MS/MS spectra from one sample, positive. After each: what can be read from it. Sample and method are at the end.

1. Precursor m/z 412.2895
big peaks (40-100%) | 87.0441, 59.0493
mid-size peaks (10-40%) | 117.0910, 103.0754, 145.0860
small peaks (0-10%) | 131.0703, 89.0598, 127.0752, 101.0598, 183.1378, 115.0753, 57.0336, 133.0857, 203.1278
Ion C19H42NO8+, likely [M+NH4]+ of C19H38O8; structure open. RT 16.2 min.

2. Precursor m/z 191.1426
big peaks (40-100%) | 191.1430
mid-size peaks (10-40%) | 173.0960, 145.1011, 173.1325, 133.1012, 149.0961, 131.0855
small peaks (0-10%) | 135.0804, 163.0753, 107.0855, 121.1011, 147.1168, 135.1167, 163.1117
Composition C13H19O+; not identified further. RT 16.2 min.

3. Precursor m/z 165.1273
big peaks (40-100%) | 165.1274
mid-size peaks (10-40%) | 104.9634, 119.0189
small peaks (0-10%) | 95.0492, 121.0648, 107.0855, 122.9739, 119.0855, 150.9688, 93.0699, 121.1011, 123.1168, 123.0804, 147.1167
Composition C11H17O+; not identified further. RT 16.5 min.

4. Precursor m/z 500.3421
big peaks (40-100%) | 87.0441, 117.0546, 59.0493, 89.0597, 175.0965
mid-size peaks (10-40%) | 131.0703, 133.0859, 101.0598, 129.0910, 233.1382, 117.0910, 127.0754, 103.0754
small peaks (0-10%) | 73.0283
Ion C23H50NO10+, likely [M+NH4]+ of C23H46O10; structure open. RT 16.4 min.

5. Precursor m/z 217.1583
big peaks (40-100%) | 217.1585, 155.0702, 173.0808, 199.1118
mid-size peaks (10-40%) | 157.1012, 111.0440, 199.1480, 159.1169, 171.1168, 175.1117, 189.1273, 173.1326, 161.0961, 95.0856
Composition C15H21O+; not identified further. RT 16.4 min.

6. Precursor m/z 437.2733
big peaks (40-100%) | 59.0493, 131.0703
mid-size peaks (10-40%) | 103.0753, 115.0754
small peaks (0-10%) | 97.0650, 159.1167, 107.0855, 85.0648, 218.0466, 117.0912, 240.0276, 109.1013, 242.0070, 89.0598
Candidate ion formulas, none certain: C21H41O9+, score 0.56. If right, neutral C21H40O9, [M+H]+. Fragments with one fitting formula: 115.0754 C6H11O2+, 97.0650 C6H9O+, 59.0493 C3H7O+. RT 16.6 min.

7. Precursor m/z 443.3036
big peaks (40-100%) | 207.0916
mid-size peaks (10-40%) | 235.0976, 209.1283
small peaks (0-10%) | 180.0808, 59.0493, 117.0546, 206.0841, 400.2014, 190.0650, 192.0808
Tentative composition C20H44NO9+. What was isolated is the M+1 isotope of that ion. RT 16.2 min.

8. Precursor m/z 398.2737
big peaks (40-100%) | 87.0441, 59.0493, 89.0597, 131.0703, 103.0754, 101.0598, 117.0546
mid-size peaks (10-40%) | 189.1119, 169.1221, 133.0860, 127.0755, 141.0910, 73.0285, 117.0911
Ion C18H40NO8+, likely [M+NH4]+ of C18H36O8; structure open. RT 15.5 min.

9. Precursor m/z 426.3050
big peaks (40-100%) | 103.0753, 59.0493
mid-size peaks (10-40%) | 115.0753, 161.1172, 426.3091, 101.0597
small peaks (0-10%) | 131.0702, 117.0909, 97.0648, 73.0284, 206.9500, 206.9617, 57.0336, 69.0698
Ion C20H44NO8+, likely [M+NH4]+ of C20H40O8; structure open. RT 15.9 min.

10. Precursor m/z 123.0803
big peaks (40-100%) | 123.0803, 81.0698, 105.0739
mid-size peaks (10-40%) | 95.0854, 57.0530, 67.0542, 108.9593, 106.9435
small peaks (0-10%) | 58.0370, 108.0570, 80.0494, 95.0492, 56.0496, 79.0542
Ion C8H11O+, likely [M+H]+ of C8H10O; structure open. RT 16.4 min.

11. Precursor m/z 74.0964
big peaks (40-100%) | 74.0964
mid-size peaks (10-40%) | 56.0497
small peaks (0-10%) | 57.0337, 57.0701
Tentative composition C4H12N+. Possibly formed in the source. RT 16.5 min.

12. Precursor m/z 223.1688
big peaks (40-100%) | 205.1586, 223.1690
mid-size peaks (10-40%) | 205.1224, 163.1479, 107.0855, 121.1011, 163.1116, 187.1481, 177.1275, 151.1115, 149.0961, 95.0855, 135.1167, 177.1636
Ion C14H23O2+, likely [M+H]+ of C14H22O2; structure open. RT 16.7 min.

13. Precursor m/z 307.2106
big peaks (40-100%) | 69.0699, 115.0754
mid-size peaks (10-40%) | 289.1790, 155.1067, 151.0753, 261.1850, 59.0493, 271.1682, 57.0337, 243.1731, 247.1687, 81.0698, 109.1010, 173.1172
Fragments with one fitting formula: 69.0699 C5H9+, 59.0493 C3H7O+, 57.0337 C3H5O+. RT 16.5 min.

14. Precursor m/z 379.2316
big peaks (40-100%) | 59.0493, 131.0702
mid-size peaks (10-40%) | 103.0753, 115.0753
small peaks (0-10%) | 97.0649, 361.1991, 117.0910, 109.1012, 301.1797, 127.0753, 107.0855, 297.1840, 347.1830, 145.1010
Tentative composition C18H35O8+. Another ion of the same compound would help confirm this. RT 15.7 min.

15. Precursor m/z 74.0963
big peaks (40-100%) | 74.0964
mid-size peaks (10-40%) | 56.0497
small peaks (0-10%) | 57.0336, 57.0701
Tentative composition C4H12N+. Possibly formed in the source. RT 16.1 min.

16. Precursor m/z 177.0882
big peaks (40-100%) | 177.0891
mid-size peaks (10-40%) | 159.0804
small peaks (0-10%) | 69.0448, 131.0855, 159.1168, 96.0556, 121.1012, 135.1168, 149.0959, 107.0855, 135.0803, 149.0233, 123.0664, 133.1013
Tentative composition C7H9N6+. This scan alone may not settle the call. RT 15.8 min.

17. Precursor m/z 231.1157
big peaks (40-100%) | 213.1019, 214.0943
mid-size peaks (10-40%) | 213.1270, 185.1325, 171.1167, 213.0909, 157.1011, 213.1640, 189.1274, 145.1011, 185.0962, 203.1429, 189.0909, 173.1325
Fragments with one fitting formula: 157.1011 C12H13+. RT 16.0 min.

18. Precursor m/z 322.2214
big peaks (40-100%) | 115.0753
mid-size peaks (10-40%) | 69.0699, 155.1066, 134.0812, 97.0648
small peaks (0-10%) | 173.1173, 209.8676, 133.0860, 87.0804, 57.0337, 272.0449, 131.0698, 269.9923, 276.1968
Ion C15H32NO6+, likely [M+NH4]+ of C15H28O6; structure open. RT 16.2 min.

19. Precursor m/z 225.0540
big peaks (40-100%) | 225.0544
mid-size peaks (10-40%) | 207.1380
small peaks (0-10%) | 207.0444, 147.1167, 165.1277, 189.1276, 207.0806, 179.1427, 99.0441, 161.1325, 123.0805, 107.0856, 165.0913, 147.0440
Composition C14H9O3+; not identified further. Possibly formed in the source. RT 16.2 min.

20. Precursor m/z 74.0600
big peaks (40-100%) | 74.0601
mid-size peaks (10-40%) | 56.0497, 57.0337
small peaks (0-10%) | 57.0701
Ion C3H8NO+, likely [M+H]+ of C3H7NO; structure open. RT 16.5 min.
Candidates for C3H7NO [M+H]+, with the chance of each: Aminoacetone, CC(=O)CN, p=32%; other, p=68%

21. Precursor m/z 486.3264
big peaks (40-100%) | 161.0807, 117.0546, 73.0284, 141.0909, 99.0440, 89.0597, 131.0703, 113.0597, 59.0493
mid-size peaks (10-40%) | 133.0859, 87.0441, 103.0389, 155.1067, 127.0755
Candidate ion formulas, none certain: C22H48NO10+, score 0.24. Fragments with one fitting formula: 117.0546 C5H9O3+, 89.0597 C4H9O2+, 73.0284 C3H5O2+. Often a marker: 89.0597 (polyethylene glycol unit); isomers are possible. RT 16.0 min.

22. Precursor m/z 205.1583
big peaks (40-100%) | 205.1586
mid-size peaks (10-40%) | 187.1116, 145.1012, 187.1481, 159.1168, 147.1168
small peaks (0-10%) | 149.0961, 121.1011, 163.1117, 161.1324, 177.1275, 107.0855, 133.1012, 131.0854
Composition C14H21O+; not identified further. RT 16.4 min.

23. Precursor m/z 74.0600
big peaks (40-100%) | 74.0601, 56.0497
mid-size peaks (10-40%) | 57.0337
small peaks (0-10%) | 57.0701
Ion C3H8NO+, likely [M+H]+ of C3H7NO; structure open. RT 15.8 min.
Candidates for C3H7NO [M+H]+, with the chance of each: Aminoacetone, CC(=O)CN, p=32%; other, p=68%

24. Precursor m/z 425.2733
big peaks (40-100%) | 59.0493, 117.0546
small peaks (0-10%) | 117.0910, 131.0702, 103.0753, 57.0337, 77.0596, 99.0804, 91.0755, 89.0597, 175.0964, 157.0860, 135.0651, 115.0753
Ion C20H41O9+, likely [M+H]+ of C20H40O9; structure open. RT 16.3 min.
Candidates for C20H40O9 [M+H]+, with the chance of each: CC(O)COC(C)COC(C)COC(C)COC(C)COC(C)COCC(=O)O (in silico), p=8%; CC(CO)OCC(C)OCC(C)OCC(C)OCC(C)OCC(C)OCC(=O)O (in silico), p=7%; CC(O)COC(C)COC(C)COC(C)COC(C)COC(C)COC(=O)CO (in silico), p=3%; COC(C)COC(C)COC(C)COC(=O)OCC(C)OCC(C)OCC(C)O, p=3%; other, p=79%

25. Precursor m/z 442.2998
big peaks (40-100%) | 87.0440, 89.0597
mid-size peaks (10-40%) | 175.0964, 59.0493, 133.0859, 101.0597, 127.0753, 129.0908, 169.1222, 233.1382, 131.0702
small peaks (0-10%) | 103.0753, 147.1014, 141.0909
Ion C20H44NO9+, likely [M+NH4]+ of C20H40O9; structure open. RT 15.6 min.

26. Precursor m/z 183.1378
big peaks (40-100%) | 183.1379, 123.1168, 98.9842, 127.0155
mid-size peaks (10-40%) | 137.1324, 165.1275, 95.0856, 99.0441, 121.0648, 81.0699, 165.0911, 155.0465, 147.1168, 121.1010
Ion C11H19O2+, likely [M+H]+ of C11H18O2; structure open. RT 16.5 min.
Candidates for C11H18O2 [M+H]+, with the chance of each: 6-(3-hexenyl)tetrahydro-2H-pyran-2-one, CCC=CCCC1CCCC(=O)O1, p=15%; 4-Hydroxy-4-methyl-7-decenoic acid gamma-lactone, CCC=CCCC1(C)CCC(=O)O1, p=6%; other, p=79%

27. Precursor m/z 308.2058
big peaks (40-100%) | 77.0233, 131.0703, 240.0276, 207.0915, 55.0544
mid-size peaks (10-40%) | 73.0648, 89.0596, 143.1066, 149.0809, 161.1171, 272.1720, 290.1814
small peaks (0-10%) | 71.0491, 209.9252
Fragments with one fitting formula: 131.0703 C6H11O3+, 77.0233 C2H5O3+, 55.0544 C4H7+. RT 16.0 min.

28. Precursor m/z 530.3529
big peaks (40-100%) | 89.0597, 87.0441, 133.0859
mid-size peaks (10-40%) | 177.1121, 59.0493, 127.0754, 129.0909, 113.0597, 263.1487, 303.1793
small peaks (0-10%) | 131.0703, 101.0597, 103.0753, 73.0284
Ion C24H52NO11+, likely [M+NH4]+ of C24H48O11; structure open. RT 15.7 min.

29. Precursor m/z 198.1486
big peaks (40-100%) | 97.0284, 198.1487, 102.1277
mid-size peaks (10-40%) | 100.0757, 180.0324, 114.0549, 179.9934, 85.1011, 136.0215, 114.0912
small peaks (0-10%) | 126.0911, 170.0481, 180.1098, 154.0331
Ion C11H20NO2+, likely [M+H]+ of C11H19NO2; structure open. RT 15.9 min.
Candidates for C11H19NO2 [M+H]+, with the chance of each: N-hexyl-4-oxopent-2-enamide, CCCCCCNC(=O)C=CC(C)=O, p=24%; other, p=76%

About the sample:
Mass spectrometer: Q Exactive HF
Sample: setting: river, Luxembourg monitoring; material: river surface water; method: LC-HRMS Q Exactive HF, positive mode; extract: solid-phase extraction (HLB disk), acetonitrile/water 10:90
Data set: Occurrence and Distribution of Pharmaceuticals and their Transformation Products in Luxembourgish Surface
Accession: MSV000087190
